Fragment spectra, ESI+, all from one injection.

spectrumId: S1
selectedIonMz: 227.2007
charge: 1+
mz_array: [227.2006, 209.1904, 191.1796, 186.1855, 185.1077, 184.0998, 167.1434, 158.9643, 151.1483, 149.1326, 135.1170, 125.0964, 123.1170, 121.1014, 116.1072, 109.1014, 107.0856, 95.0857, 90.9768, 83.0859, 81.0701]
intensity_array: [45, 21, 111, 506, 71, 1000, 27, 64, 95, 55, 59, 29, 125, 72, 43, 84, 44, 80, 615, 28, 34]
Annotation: Ion C14H27O2+, likely [M+H]+ of C14H26O2; structure open. Some main peaks are unassigned, so the spectrum may be mixed. Retention time: 9.8 min.

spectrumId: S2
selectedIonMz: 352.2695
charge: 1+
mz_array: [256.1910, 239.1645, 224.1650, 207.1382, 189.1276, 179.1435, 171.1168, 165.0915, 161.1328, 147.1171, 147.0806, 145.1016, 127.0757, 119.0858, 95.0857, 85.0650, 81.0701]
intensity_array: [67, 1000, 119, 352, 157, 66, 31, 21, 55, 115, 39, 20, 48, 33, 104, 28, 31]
ion: ["C14H26NO3+ (loss of C3H12O3)", "C14H23O3+ (loss of C3H15NO3)", null, null, "C13H17O+ (loss of C4H21NO5)", "C12H19O+ (loss of C5H19NO5)", null, null, "C12H17+ (loss of C5H21NO6)", "C11H15+", null, null, "C7H11O2+", null, "C7H11+", null, null]
Annotation: Best ion formula, uncertain: C17H38NO6+. The call may need more than this one scan. Retention time: 9.9 min.

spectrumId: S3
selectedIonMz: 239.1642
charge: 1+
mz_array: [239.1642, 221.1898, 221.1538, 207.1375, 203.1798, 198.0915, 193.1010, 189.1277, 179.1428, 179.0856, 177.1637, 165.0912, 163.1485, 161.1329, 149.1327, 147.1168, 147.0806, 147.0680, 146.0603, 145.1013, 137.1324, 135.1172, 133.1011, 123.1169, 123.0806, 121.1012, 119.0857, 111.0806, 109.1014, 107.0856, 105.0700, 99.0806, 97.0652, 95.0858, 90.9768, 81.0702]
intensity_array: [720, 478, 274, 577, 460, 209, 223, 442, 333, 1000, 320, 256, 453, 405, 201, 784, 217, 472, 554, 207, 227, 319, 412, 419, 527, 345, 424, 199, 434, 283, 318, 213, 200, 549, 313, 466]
ion: ["C14H23O3+ precursor", null, "C14H21O2+ (loss of H2O)", "C13H19O2+ (loss of CH4O)", null, null, null, "C13H17O+ (loss of CH6O2)", "C12H19O+ (loss of C2H4O2)", null, "C13H21+ (loss of CH2O3)", "C10H13O2+ (loss of C4H10O)", "C12H19+ (loss of C2H4O3)", "C12H17+ (loss of C2H6O3)", "C11H17+ (loss of C3H6O3)", "C11H15+ (loss of C3H8O3)", null, null, null, "C11H13+ (loss of C3H10O3)", "C10H17+ (loss of C4H6O3)", "C10H15+ (loss of C4H8O3)", "C10H13+ (loss of C4H10O3)", "C9H15+ (loss of C5H8O3)", "C8H11O+ (loss of C6H12O2)", "C9H13+ (loss of C5H10O3)", "C9H11+ (loss of C5H12O3)", "C7H11O+ (loss of C7H12O2)", "C8H13+ (loss of C6H10O3)", "C8H11+ (loss of C6H12O3)", "C8H9+ (loss of C6H14O3)", "C6H11O+ (loss of C8H12O2)", "C6H9O+ (loss of C8H14O2)", "C7H11+ (loss of C7H12O3)", null, "C6H9+ (loss of C8H14O3)"]
Annotation: Ion formula C14H23O3+; adduct and structure open. Retention time: 9.9 min.

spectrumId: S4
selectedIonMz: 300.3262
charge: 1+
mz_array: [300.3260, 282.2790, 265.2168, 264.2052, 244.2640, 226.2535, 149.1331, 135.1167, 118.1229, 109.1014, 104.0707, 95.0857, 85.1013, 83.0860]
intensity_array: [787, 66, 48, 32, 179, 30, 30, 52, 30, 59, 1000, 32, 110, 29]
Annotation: Losses from the precursor: C4H8 to 244.2640. By mass alone: 85.1013 C6H13+. Retention time: 9.9 min.

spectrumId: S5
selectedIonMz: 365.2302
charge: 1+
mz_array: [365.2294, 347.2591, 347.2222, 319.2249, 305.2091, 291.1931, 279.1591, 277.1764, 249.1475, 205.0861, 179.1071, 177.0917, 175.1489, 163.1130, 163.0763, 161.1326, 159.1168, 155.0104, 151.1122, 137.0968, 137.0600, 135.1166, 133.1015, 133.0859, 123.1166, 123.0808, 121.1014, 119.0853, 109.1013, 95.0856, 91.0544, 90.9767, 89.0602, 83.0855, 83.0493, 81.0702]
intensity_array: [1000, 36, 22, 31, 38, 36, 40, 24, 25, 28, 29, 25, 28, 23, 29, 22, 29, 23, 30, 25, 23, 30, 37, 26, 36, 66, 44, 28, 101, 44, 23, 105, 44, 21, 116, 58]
ion: ["C19H34NaO5+ precursor", null, null, "C18H32NaO3+ (loss of CH2O2)", "C17H30NaO3+ (loss of C2H4O2)", "C16H28NaO3+ (loss of C3H6O2)", null, null, null, null, "C11H15O2+ (loss of C8H19NaO3)", "C11H13O2+ (loss of C8H21NaO3)", "C13H19+ (loss of C6H15NaO5)", null, "C10H11O2+", "C12H17+", "C12H15+", null, "C10H15O+", "C9H13O+", "C8H9O2+", "C10H15+", "C10H13+", null, "C9H15+", "C8H11O+", "C9H13+", "C9H11+", "C8H13+", "C7H11+", "C7H7+", null, null, "C6H11+", "C5H7O+", "C6H9+"]
Annotation: Best ion formula, uncertain: C19H34NaO5+. This ion alone may not settle the call. Retention time: 10.0 min.

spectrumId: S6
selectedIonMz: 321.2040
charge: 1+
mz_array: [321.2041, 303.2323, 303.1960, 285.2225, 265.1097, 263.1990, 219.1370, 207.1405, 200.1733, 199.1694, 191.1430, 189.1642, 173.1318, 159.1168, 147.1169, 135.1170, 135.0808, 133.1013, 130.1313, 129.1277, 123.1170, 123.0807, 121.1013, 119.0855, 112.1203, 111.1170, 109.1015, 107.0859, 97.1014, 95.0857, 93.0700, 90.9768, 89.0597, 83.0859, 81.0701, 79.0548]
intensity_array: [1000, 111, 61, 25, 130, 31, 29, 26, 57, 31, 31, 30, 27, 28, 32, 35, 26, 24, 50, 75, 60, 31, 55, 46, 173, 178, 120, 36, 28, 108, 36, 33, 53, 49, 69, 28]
ion: ["C17H30NaO4+ precursor", null, null, null, null, "C15H28NaO2+ (loss of C2H2O2)", null, null, null, "C12H23O2+ (loss of C5H7NaO2)", "C13H19O+ (loss of C4H11NaO3)", "C14H21+ (loss of C3H9NaO4)", "C13H17+ (loss of C4H13NaO4)", "C12H15+ (loss of C5H15NaO4)", "C11H15+ (loss of C6H15NaO4)", "C10H15+ (loss of C7H15NaO4)", "C9H11O+ (loss of C8H19NaO3)", "C10H13+ (loss of C7H17NaO4)", null, "C8H17O+ (loss of C9H13NaO3)", "C9H15+ (loss of C8H15NaO4)", "C8H11O+ (loss of C9H19NaO3)", "C9H13+", "C9H11+", null, "C8H15+", "C8H13+", "C8H11+", "C7H13+", "C7H11+", "C7H9+", null, null, "C6H11+", "C6H9+", "C6H7+"]
Annotation: Best ion formula, uncertain: C17H30NaO4+. This ion alone may not settle the call. Retention time: 10.0 min.

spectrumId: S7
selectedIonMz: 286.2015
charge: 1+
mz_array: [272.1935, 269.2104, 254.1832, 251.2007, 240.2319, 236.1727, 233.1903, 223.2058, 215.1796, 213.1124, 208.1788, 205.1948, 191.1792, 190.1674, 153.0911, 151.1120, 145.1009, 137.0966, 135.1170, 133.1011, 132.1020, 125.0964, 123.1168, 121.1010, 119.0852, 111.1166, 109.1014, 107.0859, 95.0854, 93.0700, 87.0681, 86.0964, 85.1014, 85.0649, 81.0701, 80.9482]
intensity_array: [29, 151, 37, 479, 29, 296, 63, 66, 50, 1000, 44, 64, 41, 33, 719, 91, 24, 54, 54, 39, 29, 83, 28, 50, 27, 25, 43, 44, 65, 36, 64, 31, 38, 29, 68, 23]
ion: [null, null, null, null, null, null, null, null, null, "C11H17O4+ (loss of C4H11N)", null, null, "C14H23+ (loss of CH5NO4)", null, "C9H13O2+ (loss of C6H15NO2)", "C10H15O+ (loss of C5H13NO3)", null, "C9H13O+ (loss of C6H15NO3)", "C10H15+ (loss of C5H13NO4)", null, null, "C8H13O+ (loss of C7H15NO3)", null, "C9H13+ (loss of C6H15NO4)", null, null, "C8H13+ (loss of C7H15NO4)", "C8H11+ (loss of C7H17NO4)", "C7H11+ (loss of C8H17NO4)", null, null, null, null, null, "C6H9+", null]
Annotation: Best ion formula, uncertain: C15H28NO4+. Retention time: 10.1 min.

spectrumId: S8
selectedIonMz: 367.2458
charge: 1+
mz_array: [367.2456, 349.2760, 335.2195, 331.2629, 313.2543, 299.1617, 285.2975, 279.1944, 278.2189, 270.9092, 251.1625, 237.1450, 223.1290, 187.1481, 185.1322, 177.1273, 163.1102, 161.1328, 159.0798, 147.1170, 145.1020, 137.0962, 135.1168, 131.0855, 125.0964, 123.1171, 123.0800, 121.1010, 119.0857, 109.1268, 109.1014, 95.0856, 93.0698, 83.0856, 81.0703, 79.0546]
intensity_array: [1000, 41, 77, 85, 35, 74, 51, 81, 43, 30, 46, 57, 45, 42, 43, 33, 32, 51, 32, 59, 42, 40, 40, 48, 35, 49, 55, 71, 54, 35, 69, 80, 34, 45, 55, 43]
ion: ["C19H36NaO5+ precursor", null, "C18H32NaO4+ (loss of CH4O)", null, null, null, null, null, null, null, "C13H24NaO3+ (loss of C6H12O2)", null, null, "C14H19+ (loss of C5H17NaO5)", "C14H17+ (loss of C5H19NaO5)", "C12H17O+ (loss of C7H19NaO4)", "C9H16NaO+", "C12H17+", "C11H11O+", "C11H15+", "C11H13+", "C9H13O+", "C10H15+", "C10H11+", "C8H13O+", "C9H15+", "C8H11O+", "C9H13+", "C9H11+", null, "C8H13+", "C7H11+", "C7H9+", "C6H11+", "C6H9+", "C6H7+"]
Annotation: Ion C19H36NaO5+, likely [M+Na]+ of C19H36O5; structure open. This ion alone may not settle the call. Retention time: 10.1 min.

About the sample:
Source given for the study: environmental samples
Acquired on: Q Exactive
Material: surface seawater dissolved organic matter
Setting: pier surface seawater
Extract: solid phase extraction (PPL)
Data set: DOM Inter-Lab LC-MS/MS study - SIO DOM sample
Keywords: DOM, LC-MS/MS, Inter-Lab comparison
Repository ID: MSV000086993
